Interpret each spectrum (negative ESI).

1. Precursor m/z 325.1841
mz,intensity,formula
152.9958,31,
183.0121,46,C8H7O3S-
325.1844,999,precursor
Identity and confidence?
[M-H]- of C18H30O3S; probably Dodecylbenzenesulfonic acid, CCCCCCCCCCCCc1ccc(S(=O)(=O)O)cc1 or a near isomer. Class: Benzene and substituted derivatives. This scan alone may not settle the call.
Chance of each structure for C18H30O3S [M-H]-: Dodecylbenzenesulfonic acid, CCCCCCCCCCCCc1ccc(S(=O)(=O)O)cc1, p=39% | 4-dodecan-3-ylbenzenesulfonic acid, CCCCCCCCCC(CC)c1ccc(S(=O)(=O)O)cc1, p=6% | not listed, p=55%

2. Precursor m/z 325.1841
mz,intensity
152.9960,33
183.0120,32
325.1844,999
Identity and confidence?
Ion formula C18H29O3S-; adduct and structure open. This scan alone may not settle the call.

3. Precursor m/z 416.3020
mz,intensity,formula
86.0249,47,C3H4NO2-
253.2539,280,C17H33O-
299.2593,47,C18H35O3-
416.3021,999,precursor
What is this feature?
Ion formula probably C22H42NO6-.

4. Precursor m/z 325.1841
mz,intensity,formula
152.9960,22,
183.0120,54,C8H7O3S-
325.1844,999,precursor
Annotation?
[M-H]- of C18H30O3S; probably Dodecylbenzenesulfonic acid, CCCCCCCCCCCCc1ccc(S(=O)(=O)O)cc1 or a near isomer. This scan alone may not settle the call.
Chance of each structure for C18H30O3S [M-H]-: Dodecylbenzenesulfonic acid, CCCCCCCCCCCCc1ccc(S(=O)(=O)O)cc1, p=39% | 4-dodecan-3-ylbenzenesulfonic acid, CCCCCCCCCC(CC)c1ccc(S(=O)(=O)O)cc1, p=6% | not listed, p=55%

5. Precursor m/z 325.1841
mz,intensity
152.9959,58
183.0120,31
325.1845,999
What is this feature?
Ion formula C18H29O3S-; adduct and structure open. This scan alone may not settle the call.

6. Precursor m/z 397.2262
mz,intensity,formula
79.9572,7,
96.9601,140,HO4S-
122.9758,13,C2H3O4S-
397.2267,999,precursor
Identity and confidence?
Tentatively 2-[2-(2-dodecoxyethoxy)ethoxy]ethyl hydrogen sulfate, CCCCCCCCCCCCOCCOCCOCCOS(=O)(=O)O or a related isomer (C18H38O7S, [M-H]-).
Chance of each structure for C18H38O7S [M-H]-: 2-[2-(2-dodecoxyethoxy)ethoxy]ethyl hydrogen sulfate, CCCCCCCCCCCCOCCOCCOCCOS(=O)(=O)O, p=59% | not listed, p=41%

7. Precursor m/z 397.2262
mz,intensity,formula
96.9601,166,HO4S-
122.9758,14,C2H3O4S-
397.2264,999,precursor
Annotation?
Tentatively 2-[2-(2-dodecoxyethoxy)ethoxy]ethyl hydrogen sulfate, CCCCCCCCCCCCOCCOCCOCCOS(=O)(=O)O or a related isomer (C18H38O7S, [M-H]-). Class: Organic sulfuric acids and derivatives.
Chance of each structure for C18H38O7S [M-H]-: 2-[2-(2-dodecoxyethoxy)ethoxy]ethyl hydrogen sulfate, CCCCCCCCCCCCOCCOCCOCCOS(=O)(=O)O, p=54% | not listed, p=46%

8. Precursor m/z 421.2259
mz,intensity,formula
80.9651,730,HO3S-
152.9958,54,
421.2267,999,precursor
Best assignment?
Tentatively Docusate, CCCCC(CC)COC(=O)CC(C(=O)OCC(CC)CCCC)S(=O)(=O)O or a related isomer (C20H38O7S, [M-H]-). Class: Fatty Acyls. This scan alone may not settle the call.
Chance of each structure for C20H38O7S [M-H]-: Docusate, CCCCC(CC)COC(=O)CC(C(=O)OCC(CC)CCCC)S(=O)(=O)O, p=39% | 1,4-dioctoxy-1,4-dioxobutane-2-sulfonic acid, CCCCCCCCOC(=O)CC(C(=O)OCCCCCCCC)S(=O)(=O)O, p=9% | 2,3-bis(2-ethylhexyl)-2-sulfobutanedioic acid, CCCCC(CC)CC(C(=O)O)C(CC(CC)CCCC)(C(=O)O)S(=O)(=O)O, p=7% | CC(COC(=O)CC(C(=O)OCC(C)CC(C)(C)C)S(=O)(=O)O)CC(C)(C)C, p=6% | 2,3-bis(2-methylheptyl)-2-sulfobutanedioic acid, CCCCCC(C)CC(C(=O)O)C(CC(C)CCCCC)(C(=O)O)S(=O)(=O)O, p=4% | not listed, p=35%

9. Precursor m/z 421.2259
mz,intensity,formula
80.9650,800,HO3S-
152.9958,97,
421.2261,999,precursor
Which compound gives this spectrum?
[M-H]- of C20H38O7S; probably Docusate, CCCCC(CC)COC(=O)CC(C(=O)OCC(CC)CCCC)S(=O)(=O)O or a near isomer.
Chance of each structure for C20H38O7S [M-H]-: Docusate, CCCCC(CC)COC(=O)CC(C(=O)OCC(CC)CCCC)S(=O)(=O)O, p=43% | 1,4-dioctoxy-1,4-dioxobutane-2-sulfonic acid, CCCCCCCCOC(=O)CC(C(=O)OCCCCCCCC)S(=O)(=O)O, p=9% | 2,3-bis(2-ethylhexyl)-2-sulfobutanedioic acid, CCCCC(CC)CC(C(=O)O)C(CC(CC)CCCC)(C(=O)O)S(=O)(=O)O, p=7% | CC(COC(=O)CC(C(=O)OCC(C)CC(C)(C)C)S(=O)(=O)O)CC(C)(C)C, p=7% | 2,3-bis(2-methylheptyl)-2-sulfobutanedioic acid, CCCCCC(C)CC(C(=O)O)C(CC(C)CCCCC)(C(=O)O)S(=O)(=O)O, p=4% | not listed, p=30%

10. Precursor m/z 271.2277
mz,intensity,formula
59.0136,545,C2H3O2-
225.2223,85,C15H29O- (loss of CH2O2)
271.2279,999,precursor
Identity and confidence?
Ion formula C16H31O3-; adduct and structure open. Class: Fatty Acyls.

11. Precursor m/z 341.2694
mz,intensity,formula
279.2693,311,C19H35O- (loss of CH2O3)
323.2594,110,C20H35O3- (loss of H2O)
341.2699,999,precursor
Identity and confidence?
Ion C20H37O4-, likely [M-H]- of C20H38O4; structure open. Class: Fatty Acyls.
Chance of each structure for C20H38O4 [M-H]-: Eicosanedioic acid, O=C(O)CCCCCCCCCCCCCCCCCCC(=O)O, p=29% | 2,6,10,14-tetramethylhexadecanedioic acid, CC(CCCC(C)CCCC(C)C(=O)O)CCCC(C)CC(=O)O, p=8% | not listed, p=63%

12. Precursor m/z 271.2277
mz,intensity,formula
59.0135,349,C2H3O2-
225.2226,143,C15H29O- (loss of CH2O2)
271.2280,999,precursor
Best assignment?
Ion formula C16H31O3-; adduct and structure open.

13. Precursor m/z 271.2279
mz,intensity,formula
59.0135,708,C2H3O2-
225.2227,237,C15H29O- (loss of CH2O2)
271.2281,999,precursor
Annotation?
Ion formula C16H31O3-; adduct and structure open. Class: Fatty Acyls.

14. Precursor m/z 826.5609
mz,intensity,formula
112.9856,186,
115.9207,279,
116.9285,428,
271.2279,999,C16H31O3-
272.2312,183,
341.2697,116,C20H37O4-
433.2360,222,C21H38O7P-
473.2908,239,C28H41O6-
504.2733,438,C24H43NO8P-
505.2767,119,
542.3488,226,
666.3629,144,
741.3835,214,
826.5608,336,precursor
Identity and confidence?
Ion formula probably C45H81NO10P-.

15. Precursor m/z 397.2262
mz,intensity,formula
96.9602,162,HO4S-
122.9756,11,C2H3O4S-
397.2264,999,precursor
What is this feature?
Tentatively 2-[2-(2-dodecoxyethoxy)ethoxy]ethyl hydrogen sulfate, CCCCCCCCCCCCOCCOCCOCCOS(=O)(=O)O or a related isomer (C18H38O7S, [M-H]-).
Chance of each structure for C18H38O7S [M-H]-: 2-[2-(2-dodecoxyethoxy)ethoxy]ethyl hydrogen sulfate, CCCCCCCCCCCCOCCOCCOCCOS(=O)(=O)O, p=54% | not listed, p=46%

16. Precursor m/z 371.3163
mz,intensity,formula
59.0135,85,C2H3O2-
353.3059,36,C22H41O3- (loss of H2O)
371.3169,999,precursor
What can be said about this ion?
Ion formula C22H43O4-; adduct and structure open.

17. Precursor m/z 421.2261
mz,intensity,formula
80.9650,797,HO3S-
152.9958,53,
421.2266,999,precursor
Identity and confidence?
Tentatively Docusate, CCCCC(CC)COC(=O)CC(C(=O)OCC(CC)CCCC)S(=O)(=O)O or a related isomer (C20H38O7S, [M-H]-). This scan alone may not settle the call.
Chance of each structure for C20H38O7S [M-H]-: Docusate, CCCCC(CC)COC(=O)CC(C(=O)OCC(CC)CCCC)S(=O)(=O)O, p=39% | 1,4-dioctoxy-1,4-dioxobutane-2-sulfonic acid, CCCCCCCCOC(=O)CC(C(=O)OCCCCCCCC)S(=O)(=O)O, p=9% | 2,3-bis(2-ethylhexyl)-2-sulfobutanedioic acid, CCCCC(CC)CC(C(=O)O)C(CC(CC)CCCC)(C(=O)O)S(=O)(=O)O, p=7% | CC(COC(=O)CC(C(=O)OCC(C)CC(C)(C)C)S(=O)(=O)O)CC(C)(C)C, p=6% | 2,3-bis(2-methylheptyl)-2-sulfobutanedioic acid, CCCCCC(C)CC(C(=O)O)C(CC(C)CCCCC)(C(=O)O)S(=O)(=O)O, p=4% | not listed, p=35%

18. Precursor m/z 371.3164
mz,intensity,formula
59.0135,74,C2H3O2-
353.3058,41,C22H41O3- (loss of H2O)
371.3167,999,precursor
Which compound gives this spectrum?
Ion formula C22H43O4-; adduct and structure open.

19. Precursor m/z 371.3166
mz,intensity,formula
59.0135,176,C2H3O2-
116.9286,73,
371.3168,999,precursor
Best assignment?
Ion formula C22H43O4-; adduct and structure open.

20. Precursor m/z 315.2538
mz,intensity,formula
71.0136,170,C3H3O2-
87.0087,75,C3H3O3-
315.2543,999,precursor
Best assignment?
Ion C18H35O4-, likely [M-H]- of C18H36O4; structure open.

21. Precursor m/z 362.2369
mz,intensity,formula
79.9572,17,
80.9650,10,HO3S-
106.9809,15,C2H3O3S-
124.0075,12,C2H6NO3S-
362.2374,999,precursor
Which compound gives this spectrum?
[M-H]- of C18H37NO4S; probably Tau-C16:0, CCCCCCCCCCCCCCCC(=O)NCCS(=O)(=O)O or a near isomer. Class: Fatty Acyls.
Chance of each structure for C18H37NO4S [M-H]-: Tau-C16:0, CCCCCCCCCCCCCCCC(=O)NCCS(=O)(=O)O, p=81% | not listed, p=19%

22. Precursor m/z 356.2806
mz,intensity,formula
74.0246,999,C2H4NO2-
266.2492,119,C17H32NO- (loss of C3H6O3)
294.2445,138,C18H32NO2- (loss of C2H6O2)
312.2548,590,C18H34NO3- (loss of C2H4O)
356.2812,476,precursor
Identity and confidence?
[M-H]- of C20H39NO4; probably Thr-C16:0, CCCCCCCCCCCCCCCC(=O)NC(C(=O)O)C(C)O or a near isomer.
Chance of each structure for C20H39NO4 [M-H]-: Thr-C16:0, CCCCCCCCCCCCCCCC(=O)NC(C(=O)O)C(C)O, p=84% | not listed, p=16%

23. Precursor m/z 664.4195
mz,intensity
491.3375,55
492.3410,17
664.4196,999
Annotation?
A weak lead: PC 25:1;O2, C33H64NO10P, [M-H]-. This scan alone may not settle the call.

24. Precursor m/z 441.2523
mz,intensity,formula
79.9573,8,
96.9601,137,HO4S-
122.9756,12,C2H3O4S-
441.2526,999,precursor
Best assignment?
Tentatively CCCCCCCCCCCCOCCOCCOCCOCCOS(=O)(=O)O or a related isomer (C20H42O8S, [M-H]-).
Chance of each structure for C20H42O8S [M-H]-: CCCCCCCCCCCCOCCOCCOCCOCCOS(=O)(=O)O, p=59% | not listed, p=41%

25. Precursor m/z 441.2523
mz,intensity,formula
96.9601,143,HO4S-
423.2909,25,
441.2519,999,precursor
Identity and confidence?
Tentatively CCCCCCCCCCCCOCCOCCOCCOCCOS(=O)(=O)O or a related isomer (C20H42O8S, [M-H]-). This scan alone may not settle the call.
Chance of each structure for C20H42O8S [M-H]-: CCCCCCCCCCCCOCCOCCOCCOCCOS(=O)(=O)O, p=53% | not listed, p=47%

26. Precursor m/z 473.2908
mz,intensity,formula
57.0342,192,C3H5O-
59.0135,86,C2H3O2-
83.0500,34,C5H7O-
85.0294,413,C4H5O2-
95.0504,45,C6H7O-
107.0503,47,C7H7O-
109.0659,355,C7H9O-
111.0452,38,C6H7O2-
113.0609,194,C6H9O2-
137.0609,98,C8H9O2-
155.0716,364,C8H11O3-
411.2902,54,C27H39O3- (loss of CH2O3)
429.3016,74,C27H41O4- (loss of CO2)
473.2911,999,precursor
What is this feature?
Tentatively Ambruticin, CCC1OC(C(C)=CC(C)C=CC2C(C)C2C=CC2OC(CC(=O)O)CC(O)C2O)CC=C1C (C28H42O6, [M-H]-).
Chance of each structure for C28H42O6 [M-H]-: Ambruticin, CCC1OC(C(C)=CC(C)C=CC2C(C)C2C=CC2OC(CC(=O)O)CC(O)C2O)CC=C1C, p=56% | not listed, p=44%

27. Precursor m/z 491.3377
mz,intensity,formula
59.0135,999,C2H3O2-
159.0665,985,C7H11O4-
299.2383,825,C21H31O-
459.3121,935,C28H43O5- (loss of CH4O)
Annotation?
Ion formula probably C29H47O6-.

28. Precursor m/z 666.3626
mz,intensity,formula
125.0972,254,C8H13O-
126.1005,98,
152.9959,136,C3H6O5P-
187.0977,100,C9H15O4-
201.1134,159,C10H17O4-
202.1167,114,
203.1187,43,
255.2332,404,C16H31O2-
256.2366,134,
257.2391,74,
391.2254,26,C19H36O6P-
579.3312,500,C28H52O10P- (loss of C3H5NO2)
607.3531,79,
666.3651,999,precursor
Annotation?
A weak lead: PS 25:1;O2, C31H58NO12P, [M-H]-.

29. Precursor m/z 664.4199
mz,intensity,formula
78.9589,333,O3P-
97.0659,176,C6H9O-
123.0815,132,C8H11O-
125.0971,999,C8H13O-
201.1131,976,C10H17O4-
255.2329,724,C16H31O2-
480.3081,90,
605.3472,123,C30H54O10P- (loss of C3H9N)
664.4200,416,precursor
Identity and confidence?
A weak lead: PC 25:1;O2, C33H64NO10P, [M-H]-.
